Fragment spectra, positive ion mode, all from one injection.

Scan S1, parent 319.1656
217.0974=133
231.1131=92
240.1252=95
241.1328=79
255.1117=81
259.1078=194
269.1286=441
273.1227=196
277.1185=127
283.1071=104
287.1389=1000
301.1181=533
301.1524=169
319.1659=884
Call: Ion formula probably C17H23N2O4+. A better scan would help confirm this. Estimated probability 0.76. RT 4.8 min.
Peaks: m/z 217.0974 C12H13N2O2+ loss of C5H10O2; m/z 231.1131 C13H15N2O2+ loss of C4H8O2; m/z 241.1328 C15H17N2O+ loss of C2H6O3; m/z 259.1078 C14H15N2O3+ loss of C3H8O; m/z 269.1286 C16H17N2O2+ loss of CH6O2; m/z 273.1227 C15H17N2O3+ loss of C2H6O; m/z 277.1185 C14H17N2O4+ loss of C3H6; m/z 287.1389 C16H19N2O3+ loss of CH4O; m/z 319.1659 C17H23N2O4+ precursor

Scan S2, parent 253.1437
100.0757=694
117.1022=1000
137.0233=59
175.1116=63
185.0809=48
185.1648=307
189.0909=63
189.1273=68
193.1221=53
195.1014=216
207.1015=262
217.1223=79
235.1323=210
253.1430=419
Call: Likely formula C14H20O4 ([M+H]+, ion C14H21O4+). RT 4.8 min.

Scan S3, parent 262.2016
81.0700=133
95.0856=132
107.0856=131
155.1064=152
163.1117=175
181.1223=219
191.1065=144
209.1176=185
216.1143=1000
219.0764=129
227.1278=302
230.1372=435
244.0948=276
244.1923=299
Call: Ion formula C13H28NO4+; adduct and structure open. A better scan would help confirm this. RT 4.8 min.

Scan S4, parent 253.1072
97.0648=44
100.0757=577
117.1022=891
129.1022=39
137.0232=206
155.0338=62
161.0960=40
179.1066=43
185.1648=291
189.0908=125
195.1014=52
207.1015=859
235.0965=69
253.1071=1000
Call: Likely formula C13H16O5 ([M+H]+, ion C13H17O5+). RT 4.8 min.

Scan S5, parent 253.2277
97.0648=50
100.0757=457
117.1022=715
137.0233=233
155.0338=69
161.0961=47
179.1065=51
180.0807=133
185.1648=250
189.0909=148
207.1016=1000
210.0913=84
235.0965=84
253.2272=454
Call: Losses from the precursor: C5H8 to 185.1648. Low-mass fragments fit 117.1022 C5H13N2O+, 100.0757 C5H10NO+, 97.0648 C6H9O+. RT 4.9 min.

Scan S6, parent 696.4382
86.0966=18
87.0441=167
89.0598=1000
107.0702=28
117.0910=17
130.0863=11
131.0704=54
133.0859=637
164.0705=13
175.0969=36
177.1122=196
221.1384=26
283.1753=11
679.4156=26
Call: Likely HO-PEG15-OH, OCCOCCOCCOCCOCCOCCOCCOCCOCCOCCOCCOCCOCCOCCOCCO (C30H62O16, [M+NH4]+). Estimated probability 0.89. RT 4.9 min.
Peaks: m/z 87.0441 C4H7O2+; m/z 89.0598 C4H9O2+ from *CCOCCO; m/z 131.0704 C6H11O3+; m/z 177.1122 C8H17O4+ from *CCOCCOCCOCCO
Possible structures for C30H62O16 [M+NH4]+ (probability): HO-PEG15-OH, OCCOCCOCCOCCOCCOCCOCCOCCOCCOCCOCCOCCOCCOCCOCCO 0.89; other 0.11

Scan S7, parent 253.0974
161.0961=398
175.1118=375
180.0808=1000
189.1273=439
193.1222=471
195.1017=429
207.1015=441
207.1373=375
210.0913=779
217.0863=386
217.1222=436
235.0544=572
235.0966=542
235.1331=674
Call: Losses from the precursor: HNCO to 210.0913. RT 4.9 min.

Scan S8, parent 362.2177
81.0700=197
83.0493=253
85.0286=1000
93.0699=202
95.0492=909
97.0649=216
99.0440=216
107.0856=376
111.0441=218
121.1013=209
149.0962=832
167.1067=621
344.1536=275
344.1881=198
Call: Ion formula probably C17H32NO7+. Estimated probability 0.56. RT 4.9 min.
Peaks: m/z 81.0700 C6H9+; m/z 83.0493 C5H7O+; m/z 85.0286 C4H5O2+; m/z 93.0699 C7H9+; m/z 95.0492 C6H7O+; m/z 97.0649 C6H9O+; m/z 99.0440 C5H7O2+; m/z 107.0856 C8H11+; m/z 111.0441 C6H7O2+; m/z 149.0962 C10H13O+; m/z 167.1067 C10H15O2+ loss of C7H17NO5

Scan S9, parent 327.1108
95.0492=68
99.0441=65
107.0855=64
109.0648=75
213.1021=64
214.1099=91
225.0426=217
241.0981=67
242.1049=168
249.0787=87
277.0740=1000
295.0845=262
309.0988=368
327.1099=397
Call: Likely formula C15H19ClN2O4 ([M+H]+, ion C15H20ClN2O4+). Estimated probability 0.79. RT 4.9 min.
Peaks: m/z 95.0492 C6H7O+; m/z 99.0441 C5H7O2+; m/z 107.0855 C8H11+; m/z 109.0648 C7H9O+; m/z 213.1021 C13H13N2O+ loss of C2H7ClO3; m/z 225.0426 C10H10ClN2O2+ loss of C5H10O2; m/z 242.1049 C14H14N2O2+•; m/z 249.0787 C13H14ClN2O+ loss of C2H6O3; m/z 277.0740 C14H14ClN2O2+ loss of CH6O2; m/z 295.0845 C14H16ClN2O3+ loss of CH4O; m/z 327.1099 C15H20ClN2O4+ precursor

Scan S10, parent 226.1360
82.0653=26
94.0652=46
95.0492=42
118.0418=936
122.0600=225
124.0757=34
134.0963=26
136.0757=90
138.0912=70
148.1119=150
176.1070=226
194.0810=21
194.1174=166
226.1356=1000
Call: Low-mass fragments fit 148.1119 C10H14N+. RT 5.0 min.

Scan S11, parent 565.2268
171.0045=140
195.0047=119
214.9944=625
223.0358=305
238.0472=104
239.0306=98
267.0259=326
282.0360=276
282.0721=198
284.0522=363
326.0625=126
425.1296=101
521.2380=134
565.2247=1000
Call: Ion formula probably C25H37N6O5S2+. Estimated probability 0.61. RT 5.0 min.
Peaks: m/z 195.0047 C8H7N2S2+; m/z 238.0472 C10H12N3S2+; m/z 282.0360 C11H12N3O2S2+; m/z 282.0721 C12H16N3OS2+; m/z 326.0625 C13H16N3O3S2+; m/z 425.1296 C18H25N4O4S2+ loss of C7H12N2O; m/z 521.2380 C24H37N6O3S2+ loss of CO2; m/z 565.2247 C25H37N6O5S2+ precursor

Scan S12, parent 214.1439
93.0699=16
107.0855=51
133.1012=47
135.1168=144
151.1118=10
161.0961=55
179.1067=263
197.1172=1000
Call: Likely Loliolide, CC1(C)CC(O)CC2(C)OC(=O)C=C12 (C11H16O3, [M+NH4]+). Estimated probability 0.77. RT 5.0 min.
Peaks: m/z 107.0855 C8H11+ loss of C3H9NO3; m/z 135.1168 C10H15+ loss of CH5NO3; m/z 161.0961 C11H13O+ loss of 2 H2O + NH3; m/z 179.1067 C11H15O2+ loss of H2O + NH3; m/z 197.1172 C11H17O3+ loss of NH3
Possible structures for C11H16O3 [M+NH4]+ (probability): Loliolide, CC1(C)CC(O)CC2(C)OC(=O)C=C12 0.77; 8-hydroxy-5,5-dimethyl-4-oxatricyclo[5.2.1.02,6]decan-3-one, CC1(C)OC(=O)C2C3CC(O)C(C3)C21 0.07; other 0.16

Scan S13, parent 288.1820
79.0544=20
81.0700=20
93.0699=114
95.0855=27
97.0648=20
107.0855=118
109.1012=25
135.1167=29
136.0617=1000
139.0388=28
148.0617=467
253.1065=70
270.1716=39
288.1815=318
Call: Tentative formulas, best first: C15H22N5O+, score 0.87. The first would be C15H21N5O as [M+H]+. Assuming C15H22N5O+: fragments: 148.0617 C6H6N5+, 136.0617 C5H6N5+, 107.0855 C8H11+, 93.0699 C7H9+. RT 5.0 min.

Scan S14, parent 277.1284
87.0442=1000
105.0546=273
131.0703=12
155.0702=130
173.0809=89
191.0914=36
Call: Tentatively 3R-[3R-(3R-Hydroxybutyryloxy)-butyryloxy)buteric acid, CC(O)CC(=O)OC(C)CC(=O)OC(C)CC(=O)O (C12H20O7, [M+H]+). Estimated probability 0.54. RT 5.0 min.
Peaks: m/z 87.0442 C4H7O2+ loss of C8H14O5; m/z 105.0546 C4H9O3+ loss of C8H12O4; m/z 155.0702 C8H11O3+ loss of C4H10O4; m/z 173.0809 C8H13O4+ loss of C4H8O3
Possible structures for C12H20O7 [M+H]+ (probability): 3R-[3R-(3R-Hydroxybutyryloxy)-butyryloxy)buteric acid, CC(O)CC(=O)OC(C)CC(=O)OC(C)CC(=O)O 0.54; other 0.46

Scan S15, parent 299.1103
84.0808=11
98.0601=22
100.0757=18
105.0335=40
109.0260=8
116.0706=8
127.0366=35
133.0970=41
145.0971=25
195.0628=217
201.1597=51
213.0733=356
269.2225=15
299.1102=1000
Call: Tentatively 3R-[3R-(3R-Hydroxybutyryloxy)-butyryloxy)buteric acid, CC(O)CC(=O)OC(C)CC(=O)OC(C)CC(=O)O (C12H20O7, [M+Na]+). Estimated probability 0.68. RT 5.0 min.
Peaks: m/z 105.0335 C7H5O+ loss of C5H15NaO6; m/z 127.0366 C4H8NaO3+ loss of C8H12O4; m/z 195.0628 C8H12NaO4+ loss of C4H8O3; m/z 213.0733 C8H14NaO5+ loss of C4H6O2; m/z 299.1102 C12H20NaO7+ precursor
Possible structures for C12H20O7 [M+Na]+ (probability): 3R-[3R-(3R-Hydroxybutyryloxy)-butyryloxy)buteric acid, CC(O)CC(=O)OC(C)CC(=O)OC(C)CC(=O)O 0.68; other 0.32

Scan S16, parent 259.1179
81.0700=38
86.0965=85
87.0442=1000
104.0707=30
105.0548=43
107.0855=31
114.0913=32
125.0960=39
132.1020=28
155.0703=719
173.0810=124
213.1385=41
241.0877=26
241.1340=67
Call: Ion formula probably C12H19O6+. Estimated probability 0.51. RT 5.0 min.
Peaks: m/z 87.0442 C4H7O2+ loss of C8H12O4; m/z 105.0548 C4H9O3+ loss of C8H10O3; m/z 155.0703 C8H11O3+ loss of C4H8O3; m/z 173.0810 C8H13O4+ loss of C4H6O2
Possible structures for C12H18O6 [M+H]+ (probability): 4,8,12-trimethyl-1,5,9-trioxacyclododecane-2,6,10-trione, CC1CC(=O)OC(C)CC(=O)OC(C)CC(=O)O1 0.10; CC(=O)C1(C)CC2(O)OC(C)(C(C)=O)OC2(C)O1 0.09; other 0.81

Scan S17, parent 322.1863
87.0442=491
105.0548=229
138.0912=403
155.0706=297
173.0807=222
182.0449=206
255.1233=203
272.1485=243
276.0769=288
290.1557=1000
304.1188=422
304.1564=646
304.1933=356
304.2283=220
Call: Ion formula probably C14H28NO7+. This spectrum alone may not be enough to confirm it. RT 5.0 min.

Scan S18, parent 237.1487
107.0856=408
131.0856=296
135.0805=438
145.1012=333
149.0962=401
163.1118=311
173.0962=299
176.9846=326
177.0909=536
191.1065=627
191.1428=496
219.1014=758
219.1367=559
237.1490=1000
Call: Ion formula C14H21O3+; adduct and structure open. Estimated probability 1.00. RT 5.0 min.
Peaks: m/z 107.0856 C8H11+ loss of C6H10O3; m/z 131.0856 C10H11+ loss of C4H10O3; m/z 149.0962 C10H13O+ loss of C4H8O2; m/z 163.1118 C11H15O+ loss of C3H6O2; m/z 173.0962 C12H13O+ loss of C2H8O2; m/z 177.0909 C11H13O2+ loss of C3H8O; m/z 191.1065 C12H15O2+ loss of C2H6O; m/z 191.1428 C13H19O+ loss of CH2O2; m/z 237.1490 C14H21O3+ precursor

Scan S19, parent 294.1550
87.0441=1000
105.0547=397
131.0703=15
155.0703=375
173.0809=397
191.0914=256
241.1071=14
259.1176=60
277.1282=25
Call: Tentatively 3R-[3R-(3R-Hydroxybutyryloxy)-butyryloxy)buteric acid, CC(O)CC(=O)OC(C)CC(=O)OC(C)CC(=O)O (C12H20O7, [M+NH4]+). Estimated probability 0.70. RT 5.0 min.
Peaks: m/z 87.0441 C4H7O2+; m/z 105.0547 C4H9O3+ loss of C8H15NO4; m/z 155.0703 C8H11O3+ loss of C4H13NO4; m/z 173.0809 C8H13O4+ loss of C4H11NO3; m/z 191.0914 C8H15O5+ loss of C4H9NO2; m/z 259.1176 C12H19O6+ loss of H2O + NH3
Possible structures for C12H20O7 [M+NH4]+ (probability): 3R-[3R-(3R-Hydroxybutyryloxy)-butyryloxy)buteric acid, CC(O)CC(=O)OC(C)CC(=O)OC(C)CC(=O)O 0.70; other 0.30

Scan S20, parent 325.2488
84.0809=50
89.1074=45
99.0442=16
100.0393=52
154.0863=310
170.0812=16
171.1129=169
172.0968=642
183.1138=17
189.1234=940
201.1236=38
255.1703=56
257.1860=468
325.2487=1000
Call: Likely formula C18H32N2O3 ([M+H]+, ion C18H33N2O3+). Estimated probability 0.82. RT 5.0 min.
Peaks: m/z 84.0809 C5H10N+; m/z 89.1074 C4H13N2+; m/z 100.0393 C4H6NO2+; m/z 154.0863 C8H12NO2+ loss of C10H21NO; m/z 171.1129 C8H15N2O2+ loss of C10H18O; m/z 172.0968 C8H14NO3+ loss of C10H19N; m/z 189.1234 C8H17N2O3+ loss of C10H16; m/z 255.1703 C13H23N2O3+ loss of C5H10; m/z 257.1860 C13H25N2O3+ loss of C5H8; m/z 325.2487 C18H33N2O3+ precursor

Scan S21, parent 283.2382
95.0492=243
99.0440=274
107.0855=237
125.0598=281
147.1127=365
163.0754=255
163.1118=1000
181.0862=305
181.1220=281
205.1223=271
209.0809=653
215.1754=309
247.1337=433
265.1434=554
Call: Losses from the precursor: C5H8 to 215.1754. Low-mass fragments fit 147.1127 C6H15N2O2+, 125.0598 C7H9O2+, 107.0855 C8H11+, 99.0440 C5H7O2+, 95.0492 C6H7O+. RT 5.1 min.

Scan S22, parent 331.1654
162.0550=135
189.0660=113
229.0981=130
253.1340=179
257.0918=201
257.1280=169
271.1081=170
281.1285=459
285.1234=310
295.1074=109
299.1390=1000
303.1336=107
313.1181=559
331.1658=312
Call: Likely formula C18H22N2O4 ([M+H]+, ion C18H23N2O4+). Estimated probability 0.77. RT 5.1 min.
Peaks: m/z 162.0550 C9H8NO2+ loss of C9H15NO2; m/z 189.0660 C10H9N2O2+ loss of C8H14O2; m/z 229.0981 C13H13N2O2+ loss of C5H10O2; m/z 253.1340 C16H17N2O+ loss of C2H6O3; m/z 257.0918 C14H13N2O3+ loss of C4H10O; m/z 257.1280 C15H17N2O2+ loss of C3H6O2; m/z 271.1081 C15H15N2O3+ loss of C3H8O; m/z 281.1285 C17H17N2O2+ loss of CH6O2; m/z 285.1234 C16H17N2O3+ loss of C2H6O; m/z 299.1390 C17H19N2O3+ loss of CH4O; m/z 303.1336 C16H19N2O4+ loss of C2H4; m/z 331.1658 C18H23N2O4+ precursor

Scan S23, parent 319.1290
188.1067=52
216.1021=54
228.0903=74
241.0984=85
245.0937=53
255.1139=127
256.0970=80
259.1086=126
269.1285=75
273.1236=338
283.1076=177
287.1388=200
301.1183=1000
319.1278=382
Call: Likely formula C16H18N2O5 ([M+H]+, ion C16H19N2O5+). Estimated probability 0.89. RT 5.1 min.
Peaks: m/z 188.1067 C12H14NO+ loss of C4H5NO4; m/z 216.1021 C13H14NO2+ loss of C3H5NO3; m/z 256.0970 C15H14NO3+ loss of CH5NO2; m/z 259.1086 C14H15N2O3+ loss of C2H4O2; m/z 273.1236 C15H17N2O3+ loss of CH2O2; m/z 283.1076 C16H15N2O3+ loss of 2 H2O; m/z 301.1183 C16H17N2O4+ loss of H2O; m/z 319.1278 C16H19N2O5+ precursor

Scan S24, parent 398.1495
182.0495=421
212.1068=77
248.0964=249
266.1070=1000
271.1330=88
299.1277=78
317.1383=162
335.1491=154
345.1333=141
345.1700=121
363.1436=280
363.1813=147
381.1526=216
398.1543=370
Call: Tentatively 2-Methylthioribosyl-trans-zeatin, CSc1nc(NCC=C(C)CO)c2ncn(C3OC(CO)C(O)C3O)c2n1 or a related isomer (C16H23N5O5S, [M+H]+). Estimated probability 0.50. RT 5.1 min.
Peaks: m/z 182.0495 C6H8N5S+; m/z 248.0964 C11H14N5S+ loss of C5H10O5; m/z 266.1070 C11H16N5OS+ loss of C5H8O4
Possible structures for C16H23N5O5S [M+H]+ (probability): 2-Methylthioribosyl-trans-zeatin, CSc1nc(NCC=C(C)CO)c2ncn(C3OC(CO)C(O)C3O)c2n1 0.27; other 0.73

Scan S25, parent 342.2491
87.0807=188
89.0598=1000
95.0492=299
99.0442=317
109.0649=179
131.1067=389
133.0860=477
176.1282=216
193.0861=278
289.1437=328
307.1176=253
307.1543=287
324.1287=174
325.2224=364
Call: Ion formula probably C15H36NO7+. Estimated probability 0.56. RT 5.2 min.
Peaks: m/z 87.0807 C5H11O+; m/z 89.0598 C4H9O2+; m/z 95.0492 C6H7O+; m/z 99.0442 C5H7O2+; m/z 109.0649 C7H9O+; m/z 131.1067 C7H15O2+; m/z 176.1282 C8H18NO3+ loss of C7H18O4; m/z 325.2224 C15H33O7+ loss of NH3

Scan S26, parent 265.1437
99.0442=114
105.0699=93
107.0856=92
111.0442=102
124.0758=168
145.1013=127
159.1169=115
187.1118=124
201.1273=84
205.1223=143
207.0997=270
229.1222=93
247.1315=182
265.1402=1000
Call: Losses from the precursor: 2 H2O to 229.1222, C2H4O2 to 205.1223, CH2O2 + H2O to 201.1273. Low-mass fragments fit 159.1169 C12H15+, 111.0442 C6H7O2+, 107.0856 C8H11+, 105.0699 C8H9+, 99.0442 C5H7O2+. RT 5.2 min.

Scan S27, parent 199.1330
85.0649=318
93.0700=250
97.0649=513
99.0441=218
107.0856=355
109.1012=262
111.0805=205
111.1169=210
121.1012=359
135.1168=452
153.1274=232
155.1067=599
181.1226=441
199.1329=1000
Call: Losses from the precursor: H2O to 181.1226, CH2O2 to 153.1274, CH2O2 + H2O to 135.1168. Low-mass fragments fit 155.1067 C9H15O2+, 153.1274 C10H17O+, 135.1168 C10H15+, 111.1169 C8H15+, 111.0805 C7H11O+, 109.1012 C8H13+, 107.0856 C8H11+, 99.0441 C5H7O2+, 97.0649 C6H9O+, 93.0700 C7H9+, 85.0649 C5H9O+. RT 5.2 min.

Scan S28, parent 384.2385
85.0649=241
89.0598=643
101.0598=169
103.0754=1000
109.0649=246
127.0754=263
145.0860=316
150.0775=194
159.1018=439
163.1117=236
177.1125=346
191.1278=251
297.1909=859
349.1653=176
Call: Likely formula C20H30O6 ([M+NH4]+, ion C20H34NO6+). Estimated probability 0.75. RT 5.3 min.
Peaks: m/z 85.0649 C5H9O+; m/z 89.0598 C4H9O2+; m/z 101.0598 C5H9O2+; m/z 103.0754 C5H11O2+; m/z 109.0649 C7H9O+; m/z 127.0754 C7H11O2+; m/z 159.1018 C8H15O3+; m/z 163.1117 C11H15O+; m/z 177.1125 C8H17O4+; m/z 191.1278 C9H19O4+ loss of C11H15NO2

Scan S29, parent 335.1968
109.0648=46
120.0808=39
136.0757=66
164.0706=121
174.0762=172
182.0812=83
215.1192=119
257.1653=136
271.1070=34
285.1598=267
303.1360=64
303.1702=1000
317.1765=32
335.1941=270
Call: Tentative formulas, best first: C18H27N2O4+, score 0.40. Losses from the precursor: CH4O to 303.1702. Low-mass fragments fit 174.0762 C7H12NO4+, 136.0757 C8H10NO+. RT 5.3 min.

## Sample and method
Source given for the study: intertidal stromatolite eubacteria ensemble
MS platform: Q Exactive
Setting: stromatolite barrage pool
Method: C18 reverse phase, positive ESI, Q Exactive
Site: S7
Material: pool water (dissolved organic matter)
Data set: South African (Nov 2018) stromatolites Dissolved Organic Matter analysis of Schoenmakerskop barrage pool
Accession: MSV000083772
